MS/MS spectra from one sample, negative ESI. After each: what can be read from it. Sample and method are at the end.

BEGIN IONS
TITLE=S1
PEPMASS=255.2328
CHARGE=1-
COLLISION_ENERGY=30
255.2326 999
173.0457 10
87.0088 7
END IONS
Tentative composition C16H31O2-. A better scan would help confirm this. RT = 1052 s

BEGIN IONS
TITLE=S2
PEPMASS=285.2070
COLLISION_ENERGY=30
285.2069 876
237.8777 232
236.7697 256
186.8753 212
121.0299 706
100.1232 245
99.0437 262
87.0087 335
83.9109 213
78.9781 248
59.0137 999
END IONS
Tentative composition C16H29O4-. (p = 0.80) The spectrum may be mixed. RT = 1053 s

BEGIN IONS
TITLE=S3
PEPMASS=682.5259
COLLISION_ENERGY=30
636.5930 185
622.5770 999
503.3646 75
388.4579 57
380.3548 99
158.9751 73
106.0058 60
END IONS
Likely inorganic or metal-containing ion. (p = 0.80) The spectrum may be mixed. RT = 1053 s

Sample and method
Sample origin: Caenorhabditis elegans
Acquired on: Thermo Orbitrap ID-X Tribrid
This injection: time: day 1 adult; genotype: wild type; medium: NGM plates with OP50, 51 mM NaCl; material: whole worms (day 1 adults); method: negative mode lipidomics, C18; chromatography: Reversed phase; Thermo Accucore Vanquish C18+ UHPLC (100 x 2.1mm, 1.5um)
Study: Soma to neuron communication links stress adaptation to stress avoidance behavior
